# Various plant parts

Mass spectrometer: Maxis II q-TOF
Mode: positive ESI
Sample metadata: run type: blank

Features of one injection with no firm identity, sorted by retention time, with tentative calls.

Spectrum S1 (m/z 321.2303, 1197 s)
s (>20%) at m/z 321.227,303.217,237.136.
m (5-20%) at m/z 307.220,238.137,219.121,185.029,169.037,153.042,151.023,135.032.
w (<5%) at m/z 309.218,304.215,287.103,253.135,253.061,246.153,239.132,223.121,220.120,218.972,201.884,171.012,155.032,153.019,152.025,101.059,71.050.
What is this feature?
Neutral losses: H2O to 303.217. Formula candidates: C16H33O6+ 0.45; C15H34N2O3P+ 0.19. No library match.

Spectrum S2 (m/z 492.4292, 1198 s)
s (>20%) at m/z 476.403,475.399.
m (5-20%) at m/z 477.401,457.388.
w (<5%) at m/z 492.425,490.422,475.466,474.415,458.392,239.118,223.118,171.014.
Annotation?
Neutral losses: NH3 to 475.399, H2O + NH3 to 457.388. Formula candidates: C27H58NO6+ 0.61. If C27H58NO6+: fragments: 475.399 C27H55O6+, 474.415 C27H56NO5+, 457.388 C27H53O5+. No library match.

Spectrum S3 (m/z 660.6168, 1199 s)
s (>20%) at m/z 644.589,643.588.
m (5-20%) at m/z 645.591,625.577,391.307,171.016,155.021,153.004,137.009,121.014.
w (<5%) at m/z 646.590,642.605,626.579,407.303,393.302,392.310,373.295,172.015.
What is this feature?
Neutral losses: NH3 to 643.588. Formula candidates: C39H82NO6+ 0.79. If C39H82NO6+: assigned ions: 643.588 C39H79O6+, 625.577 C39H77O5+, 391.307 C21H43O6+, 137.009 C3H5O6+, 121.014 C3H5O5+. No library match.
